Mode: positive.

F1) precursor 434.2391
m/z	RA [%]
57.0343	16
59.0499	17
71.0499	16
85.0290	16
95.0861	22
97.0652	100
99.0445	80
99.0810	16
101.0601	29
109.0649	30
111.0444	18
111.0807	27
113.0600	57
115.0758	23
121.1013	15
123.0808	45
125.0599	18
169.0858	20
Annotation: Best ion formula, uncertain: C20H36NO9+. (p = 0.62). Retention 2.3 min.
Assigned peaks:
  57.0343 = C3H5O+
  59.0499 = C3H7O+
  71.0499 = C4H7O+
  85.0290 = C4H5O2+
  95.0861 = C7H11+
  97.0652 = C6H9O+
  99.0445 = C5H7O2+
  99.0810 = C6H11O+
  101.0601 = C5H9O2+
  109.0649 = C7H9O+
  111.0444 = C6H7O2+
  111.0807 = C7H11O+
  113.0600 = C6H9O2+
  115.0758 = C6H11O2+
  121.1013 = C9H13+
  123.0808 = C8H11O+
  125.0599 = C7H9O2+
  169.0858 = C9H13O3+

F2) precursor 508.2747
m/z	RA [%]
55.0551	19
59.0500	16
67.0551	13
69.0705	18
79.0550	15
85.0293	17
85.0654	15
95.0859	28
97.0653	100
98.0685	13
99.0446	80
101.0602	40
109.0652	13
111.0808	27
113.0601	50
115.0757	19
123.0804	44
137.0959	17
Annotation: Best ion formula, uncertain: C23H42NO11+. (p = 0.56). Retention 2.3 min.
Assigned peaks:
  55.0551 = C4H7+
  59.0500 = C3H7O+
  67.0551 = C5H7+
  69.0705 = C5H9+
  79.0550 = C6H7+
  85.0293 = C4H5O2+
  85.0654 = C5H9O+
  95.0859 = C7H11+
  97.0653 = C6H9O+
  99.0446 = C5H7O2+
  101.0602 = C5H9O2+
  109.0652 = C7H9O+
  111.0808 = C7H11O+
  113.0601 = C6H9O2+
  115.0757 = C6H11O2+
  123.0804 = C8H11O+
  137.0959 = C9H13O+

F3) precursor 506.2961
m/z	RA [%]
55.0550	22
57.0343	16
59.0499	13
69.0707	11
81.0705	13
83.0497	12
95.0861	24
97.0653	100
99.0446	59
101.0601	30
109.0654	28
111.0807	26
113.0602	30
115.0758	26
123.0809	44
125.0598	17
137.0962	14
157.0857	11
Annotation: Best ion formula, uncertain: C24H44NO10+. This spectrum alone may not be enough to confirm it. (p = 0.66). Retention 2.3 min.
Assigned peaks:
  55.0550 = C4H7+
  57.0343 = C3H5O+
  59.0499 = C3H7O+
  69.0707 = C5H9+
  81.0705 = C6H9+
  83.0497 = C5H7O+
  95.0861 = C7H11+
  97.0653 = C6H9O+
  99.0446 = C5H7O2+
  101.0601 = C5H9O2+
  109.0654 = C7H9O+
  111.0807 = C7H11O+
  113.0602 = C6H9O2+
  115.0758 = C6H11O2+
  123.0809 = C8H11O+
  125.0598 = C7H9O2+
  137.0962 = C9H13O+
  157.0857 = C8H13O3+

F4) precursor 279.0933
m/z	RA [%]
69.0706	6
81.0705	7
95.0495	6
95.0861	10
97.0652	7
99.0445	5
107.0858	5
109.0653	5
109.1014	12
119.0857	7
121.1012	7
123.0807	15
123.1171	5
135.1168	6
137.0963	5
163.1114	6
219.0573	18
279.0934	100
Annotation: Best ion formula, uncertain: C18H16OP+. This spectrum alone may not be enough to confirm it. Retention 2.3 min.

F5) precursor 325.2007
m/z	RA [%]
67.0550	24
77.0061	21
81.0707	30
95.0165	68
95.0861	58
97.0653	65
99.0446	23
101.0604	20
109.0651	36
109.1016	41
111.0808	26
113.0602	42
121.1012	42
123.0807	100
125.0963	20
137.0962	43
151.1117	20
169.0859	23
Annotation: Best ion formula, uncertain: C18H29O5+. (p = 0.76). Retention 2.3 min.
Assigned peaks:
  67.0550 = C5H7+
  81.0707 = C6H9+
  95.0861 = C7H11+
  97.0653 = C6H9O+
  99.0446 = C5H7O2+
  101.0604 = C5H9O2+
  109.0651 = C7H9O+
  109.1016 = C8H13+
  111.0808 = C7H11O+
  113.0602 = C6H9O2+
  121.1012 = C9H13+
  123.0807 = C8H11O+
  125.0963 = C8H13O+
  137.0962 = C9H13O+
  151.1117 = C10H15O+
  169.0859 = C9H13O3+

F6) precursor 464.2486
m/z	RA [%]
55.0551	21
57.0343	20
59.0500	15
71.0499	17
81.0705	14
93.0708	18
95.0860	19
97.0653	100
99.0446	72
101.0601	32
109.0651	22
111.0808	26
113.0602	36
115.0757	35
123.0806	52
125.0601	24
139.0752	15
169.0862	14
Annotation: Ranked ion formulas (unconfirmed): C21H38NO10+ 0.58. If right, neutral C21H34O10, [M+NH4]+. Assuming C21H38NO10+: peaks explained: 169.0862 C9H13O3+, 139.0752 C8H11O2+, 125.0601 C7H9O2+, 123.0806 C8H11O+, 115.0757 C6H11O2+, 113.0602 C6H9O2+, 111.0808 C7H11O+, 109.0651 C7H9O+, 101.0601 C5H9O2+, 99.0446 C5H7O2+, 97.0653 C6H9O+, 95.0860 C7H11+, 93.0708 C7H9+, 81.0705 C6H9+, 71.0499 C4H7O+, 59.0500 C3H7O+, 57.0343 C3H5O+, 55.0551 C4H7+. Retention 2.3 min.

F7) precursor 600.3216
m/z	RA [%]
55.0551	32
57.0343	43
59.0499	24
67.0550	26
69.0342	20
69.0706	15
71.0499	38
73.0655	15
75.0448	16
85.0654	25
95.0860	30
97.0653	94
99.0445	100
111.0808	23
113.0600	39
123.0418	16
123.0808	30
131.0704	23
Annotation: Low-mass fragments fit 131.0704 C6H11O3+, 123.0808 C8H11O+, 113.0600 C6H9O2+, 111.0808 C7H11O+, 99.0445 C5H7O2+, 97.0653 C6H9O+, 95.0860 C7H11+, 85.0654 C5H9O+, 75.0448 C3H7O2+, 73.0655 C4H9O+, 71.0499 C4H7O+, 69.0706 C5H9+. Retention 2.4 min.

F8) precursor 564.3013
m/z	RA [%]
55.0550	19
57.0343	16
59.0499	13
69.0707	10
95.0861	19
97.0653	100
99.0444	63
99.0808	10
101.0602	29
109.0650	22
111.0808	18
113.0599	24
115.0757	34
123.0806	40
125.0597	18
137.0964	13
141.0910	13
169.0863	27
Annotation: Ranked ion formulas (unconfirmed): C26H46NO12+ 0.74. If right, neutral C26H42O12, [M+NH4]+. Assuming C26H46NO12+: assigned ions: 169.0863 C9H13O3+, 141.0910 C8H13O2+, 137.0964 C9H13O+, 125.0597 C7H9O2+, 123.0806 C8H11O+, 115.0757 C6H11O2+, 113.0599 C6H9O2+, 111.0808 C7H11O+, 109.0650 C7H9O+, 101.0602 C5H9O2+, 99.0808 C6H11O+, 99.0444 C5H7O2+, 97.0653 C6H9O+, 95.0861 C7H11+, 69.0707 C5H9+, 59.0499 C3H7O+, 57.0343 C3H5O+, 55.0550 C4H7+. Retention 2.4 min.

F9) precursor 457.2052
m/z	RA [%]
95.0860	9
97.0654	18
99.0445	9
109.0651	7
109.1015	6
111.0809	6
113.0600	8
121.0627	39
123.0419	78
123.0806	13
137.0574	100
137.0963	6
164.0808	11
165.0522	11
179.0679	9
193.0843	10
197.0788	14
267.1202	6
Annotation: Low-mass fragments fit 137.0963 C9H13O+, 123.0806 C8H11O+, 113.0600 C6H9O2+, 111.0809 C7H11O+, 109.1015 C8H13+, 109.0651 C7H9O+, 99.0445 C5H7O2+, 97.0654 C6H9O+, 95.0860 C7H11+. Ranked ion formulas (unconfirmed): C20H34NaO10+ 0.19. Retention 2.4 min.

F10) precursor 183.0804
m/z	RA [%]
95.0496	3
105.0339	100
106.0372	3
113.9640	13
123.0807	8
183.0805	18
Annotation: [M+H]+ of C13H10O; a weak lead is Benzophenone, O=C(c1ccccc1)c1ccccc1 or something close to it. Class: Benzene and substituted derivatives. (p = 0.67). Retention 2.4 min.
Chance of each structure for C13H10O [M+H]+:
  Benzophenone, O=C(c1ccccc1)c1ccccc1 0.47
  none of these 0.53
Assigned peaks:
  105.0339 = C7H5O+ (loss of C6H6)
  183.0805 = C13H11O+ precursor

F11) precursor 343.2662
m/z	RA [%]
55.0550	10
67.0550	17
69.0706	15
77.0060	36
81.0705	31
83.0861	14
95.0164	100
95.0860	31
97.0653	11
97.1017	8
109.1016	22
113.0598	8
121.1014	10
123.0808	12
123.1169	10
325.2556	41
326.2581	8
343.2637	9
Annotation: Best ion formula, uncertain: C20H39O2S+. (p = 0.62). Retention 2.4 min.
Chance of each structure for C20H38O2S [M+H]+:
  CCCCCC=CCC=CCCCCCCCCS(=O)CCO (in silico) 0.16
  none of these 0.84
Assigned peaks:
  55.0550 = C4H7+
  67.0550 = C5H7+
  69.0706 = C5H9+
  77.0060 = C2H5OS+
  81.0705 = C6H9+
  83.0861 = C6H11+
  95.0164 = C2H7O2S+
  95.0860 = C7H11+
  97.0653 = C6H9O+
  97.1017 = C7H13+
  109.1016 = C8H13+
  113.0598 = C6H9O2+
  121.1014 = C9H13+
  123.0808 = C8H11O+
  123.1169 = C9H15+
  343.2637 = C20H39O2S+ precursor

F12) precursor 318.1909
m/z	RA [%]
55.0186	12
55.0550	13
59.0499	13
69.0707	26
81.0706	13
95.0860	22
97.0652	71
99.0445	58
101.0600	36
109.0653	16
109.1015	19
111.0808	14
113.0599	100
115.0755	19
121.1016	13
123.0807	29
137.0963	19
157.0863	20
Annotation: Ion C15H28NO6+, likely [M+NH4]+ of C15H24O6; structure open. (p = 0.88). Retention 2.4 min.
Assigned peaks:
  55.0186 = C3H3O+
  55.0550 = C4H7+
  59.0499 = C3H7O+
  69.0707 = C5H9+
  81.0706 = C6H9+
  95.0860 = C7H11+
  97.0652 = C6H9O+
  99.0445 = C5H7O2+
  101.0600 = C5H9O2+
  109.0653 = C7H9O+
  109.1015 = C8H13+
  111.0808 = C7H11O+
  113.0599 = C6H9O2+
  115.0755 = C6H11O2+
  121.1016 = C9H13+
  123.0807 = C8H11O+
  137.0963 = C9H13O+
  157.0863 = C8H13O3+

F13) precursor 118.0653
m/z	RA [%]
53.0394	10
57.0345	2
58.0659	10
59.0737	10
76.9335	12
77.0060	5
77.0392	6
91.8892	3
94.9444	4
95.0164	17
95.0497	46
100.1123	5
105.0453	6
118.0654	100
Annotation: Composition C8H8N+; not identified further. Retention 2.4 min.

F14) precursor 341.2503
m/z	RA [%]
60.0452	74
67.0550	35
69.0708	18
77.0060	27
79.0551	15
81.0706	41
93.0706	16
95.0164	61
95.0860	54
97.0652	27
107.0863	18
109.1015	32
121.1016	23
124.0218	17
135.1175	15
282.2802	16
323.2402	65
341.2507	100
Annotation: Mass differences fit H2O to 323.2402. Low-mass fragments fit 135.1175 C10H15+, 121.1016 C9H13+, 109.1015 C8H13+, 97.0652 C6H9O+, 95.0860 C7H11+, 93.0706 C7H9+, 81.0706 C6H9+. Retention 2.4 min.

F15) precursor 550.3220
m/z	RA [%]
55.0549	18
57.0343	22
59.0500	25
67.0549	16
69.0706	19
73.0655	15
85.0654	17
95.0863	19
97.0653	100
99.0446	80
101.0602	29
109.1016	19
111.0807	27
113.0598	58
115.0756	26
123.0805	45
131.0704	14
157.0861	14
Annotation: Ranked ion formulas (unconfirmed): C26H48NO11+ 0.58. If right, neutral C26H44O11, [M+NH4]+. Assuming C26H48NO11+: peaks explained: 157.0861 C8H13O3+, 131.0704 C6H11O3+, 123.0805 C8H11O+, 115.0756 C6H11O2+, 113.0598 C6H9O2+, 111.0807 C7H11O+, 109.1016 C8H13+, 101.0602 C5H9O2+, 99.0446 C5H7O2+, 97.0653 C6H9O+, 95.0863 C7H11+, 85.0654 C5H9O+, 73.0655 C4H9O+, 69.0706 C5H9+, 67.0549 C5H7+, 59.0500 C3H7O+, 57.0343 C3H5O+, 55.0549 C4H7+. Retention 2.4 min.

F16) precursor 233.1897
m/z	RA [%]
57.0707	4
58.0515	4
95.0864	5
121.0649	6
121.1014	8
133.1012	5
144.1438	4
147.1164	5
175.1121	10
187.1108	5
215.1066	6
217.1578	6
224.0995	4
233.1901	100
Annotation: Best ion formula, uncertain: C16H25O+. This spectrum alone may not be enough to confirm it. (p = 0.76). Retention 2.5 min.
Chance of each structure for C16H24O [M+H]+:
  1-(3,5-ditert-butylphenyl)ethanone, CC(=O)c1cc(C(C)(C)C)cc(C(C)(C)C)c1 0.22
  none of these 0.78
Assigned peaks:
  57.0707 = C4H9+
  95.0864 = C7H11+
  121.0649 = C8H9O+
  121.1014 = C9H13+
  133.1012 = C10H13+
  147.1164 = C11H15+ (loss of C5H10O)
  175.1121 = C12H15O+ (loss of C4H10)
  233.1901 = C16H25O+ precursor

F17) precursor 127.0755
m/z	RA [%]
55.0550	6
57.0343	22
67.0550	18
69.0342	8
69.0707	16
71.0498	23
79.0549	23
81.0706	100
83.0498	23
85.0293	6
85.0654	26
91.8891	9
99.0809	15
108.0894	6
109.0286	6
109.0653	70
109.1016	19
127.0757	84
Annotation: Ion C7H11O2+, likely [M+H]+ of C7H10O2; structure open. (p = 0.90). Retention 2.5 min.
Assigned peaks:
  55.0550 = C4H7+ (loss of C3H4O2)
  57.0343 = C3H5O+ (loss of C4H6O)
  67.0550 = C5H7+ (loss of C2H4O2)
  69.0342 = C4H5O+ (loss of C3H6O)
  69.0707 = C5H9+ (loss of C2H2O2)
  71.0498 = C4H7O+ (loss of C3H4O)
  79.0549 = C6H7+ (loss of CH4O2)
  81.0706 = C6H9+ (loss of CH2O2)
  83.0498 = C5H7O+ (loss of C2H4O)
  85.0293 = C4H5O2+ (loss of C3H6)
  85.0654 = C5H9O+ (loss of C2H2O)
  99.0809 = C6H11O+ (loss of CO)
  109.0653 = C7H9O+ (loss of H2O)
  127.0757 = C7H11O2+ precursor

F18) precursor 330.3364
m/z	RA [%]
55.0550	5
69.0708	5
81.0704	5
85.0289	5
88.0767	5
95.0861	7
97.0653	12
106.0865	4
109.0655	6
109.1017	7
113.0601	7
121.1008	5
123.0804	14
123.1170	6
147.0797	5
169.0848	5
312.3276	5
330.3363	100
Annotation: Best ion formula, uncertain: C20H44NO2+. This ion alone may not settle the call. (p = 0.61). Retention 2.5 min.
Assigned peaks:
  55.0550 = C4H7+
  69.0708 = C5H9+
  81.0704 = C6H9+
  88.0767 = C4H10NO+
  95.0861 = C7H11+
  97.0653 = C6H9O+
  106.0865 = C4H12NO2+
  109.1017 = C8H13+
  121.1008 = C9H13+
  123.1170 = C9H15+
  312.3276 = C20H42NO+ (loss of H2O)
  330.3363 = C20H44NO2+ precursor

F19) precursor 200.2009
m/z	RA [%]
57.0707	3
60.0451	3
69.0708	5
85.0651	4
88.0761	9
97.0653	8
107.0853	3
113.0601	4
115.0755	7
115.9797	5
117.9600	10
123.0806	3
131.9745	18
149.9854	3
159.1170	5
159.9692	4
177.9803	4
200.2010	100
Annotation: Ion C12H26NO+, likely [M+H]+ of C12H25NO; structure open. Retention 2.5 min.

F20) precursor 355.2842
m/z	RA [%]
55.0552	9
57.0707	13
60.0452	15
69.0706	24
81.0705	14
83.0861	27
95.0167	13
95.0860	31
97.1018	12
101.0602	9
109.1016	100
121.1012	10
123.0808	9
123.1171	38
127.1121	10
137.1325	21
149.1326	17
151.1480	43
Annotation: Ion C21H39O4+, likely [M+H]+ of C21H38O4; structure open. (p = 0.81). Retention 2.5 min.
Assigned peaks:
  55.0552 = C4H7+
  57.0707 = C4H9+
  69.0706 = C5H9+
  81.0705 = C6H9+
  83.0861 = C6H11+
  95.0860 = C7H11+
  97.1018 = C7H13+
  101.0602 = C5H9O2+
  109.1016 = C8H13+
  121.1012 = C9H13+
  123.0808 = C8H11O+
  123.1171 = C9H15+
  127.1121 = C8H15O+
  137.1325 = C10H17+
  149.1326 = C11H17+
  151.1480 = C11H19+

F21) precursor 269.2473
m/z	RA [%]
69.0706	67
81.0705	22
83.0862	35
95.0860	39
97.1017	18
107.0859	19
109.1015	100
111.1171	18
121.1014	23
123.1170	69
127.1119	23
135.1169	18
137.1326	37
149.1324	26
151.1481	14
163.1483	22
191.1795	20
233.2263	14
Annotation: Ion C17H33O2+, likely [M+H]+ of C17H32O2; structure open. (p = 0.86). Retention 2.6 min.
Chance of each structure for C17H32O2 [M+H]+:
  CC(O)CC1C(C)(O)CCC2C(C)(C)CCCC21C 0.16
  none of these 0.84
Assigned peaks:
  69.0706 = C5H9+
  81.0705 = C6H9+
  83.0862 = C6H11+
  95.0860 = C7H11+
  97.1017 = C7H13+
  107.0859 = C8H11+
  109.1015 = C8H13+
  111.1171 = C8H15+
  121.1014 = C9H13+
  123.1170 = C9H15+
  127.1119 = C8H15O+
  135.1169 = C10H15+
  137.1326 = C10H17+
  151.1481 = C11H19+
  191.1795 = C14H23+ (loss of C3H10O2)
  233.2263 = C17H29+ (loss of 2 H2O)

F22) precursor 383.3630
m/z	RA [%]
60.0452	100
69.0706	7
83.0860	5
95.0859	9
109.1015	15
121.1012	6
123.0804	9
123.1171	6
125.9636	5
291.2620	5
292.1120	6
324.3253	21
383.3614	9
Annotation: Low-mass fragments fit 123.1171 C9H15+, 123.0804 C8H11O+, 121.1012 C9H13+, 109.1015 C8H13+, 95.0859 C7H11+, 83.0860 C6H11+. Retention 2.6 min.

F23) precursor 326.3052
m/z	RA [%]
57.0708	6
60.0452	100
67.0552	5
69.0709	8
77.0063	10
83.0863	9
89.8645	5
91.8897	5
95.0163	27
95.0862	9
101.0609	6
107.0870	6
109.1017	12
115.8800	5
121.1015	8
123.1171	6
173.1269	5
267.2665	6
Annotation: Best ion formula, uncertain: C20H40NO2+. This ion alone may not settle the call. (p = 0.77). Retention 2.6 min.
Assigned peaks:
  57.0708 = C4H9+
  67.0552 = C5H7+
  69.0709 = C5H9+
  83.0863 = C6H11+
  95.0862 = C7H11+
  101.0609 = C5H9O2+
  109.1017 = C8H13+
  121.1015 = C9H13+
  123.1171 = C9H15+

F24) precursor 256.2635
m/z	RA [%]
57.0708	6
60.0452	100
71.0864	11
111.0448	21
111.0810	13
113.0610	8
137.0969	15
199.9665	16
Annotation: Ion C16H34NO+, likely [M+H]+ of C16H33NO; structure open. (p = 0.86). Retention 2.6 min.
Chance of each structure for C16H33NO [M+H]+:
  N-tetradecylacetamide, CCCCCCCCCCCCCCNC(C)=O 0.49
  N-(12-methyltridecyl)acetamide, CC(=O)NCCCCCCCCCCCC(C)C 0.03
  none of these 0.48
Assigned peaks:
  57.0708 = C4H9+
  60.0452 = C2H6NO+
  71.0864 = C5H11+
  111.0810 = C7H11O+

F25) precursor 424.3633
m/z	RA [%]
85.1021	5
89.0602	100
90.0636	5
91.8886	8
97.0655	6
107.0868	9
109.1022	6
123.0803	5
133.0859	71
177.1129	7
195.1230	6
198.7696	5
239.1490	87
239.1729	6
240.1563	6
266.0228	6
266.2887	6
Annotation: [M+NH4]+ of C22H46O6; probably Laureth-5, CCCCCCCCCCCCOCCOCCOCCOCCOCCO or a near isomer. Class: Organooxygen compounds. (p = 0.76). Retention 2.7 min.
Chance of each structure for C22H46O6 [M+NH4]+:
  Laureth-5, CCCCCCCCCCCCOCCOCCOCCOCCOCCO 0.48
  CCCCCCCCCCC(C)OCCOCCOCCOCCOCCO 0.17
  CCCCCCCCCC(CC)OCCOCCOCCOCCOCCO 0.09
  CCCCCCCC(CCCC)OCCOCCOCCOCCOCCO 0.04
  none of these 0.22
Assigned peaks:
  85.1021 = C6H13+
  97.0655 = C6H9O+
  107.0868 = C8H11+
  109.1022 = C8H13+
  123.0803 = C8H11O+
  195.1230 = C8H19O5+
  239.1490 = C10H23O6+

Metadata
Mass spectrometer: Q Exactive
Sample: run type: blank; method: C18 RP-UHPLC, positive LC-MS/MS, Q Exactive
Project: SEED - Hyperbaric Follow-Up Nov 2020
Accession: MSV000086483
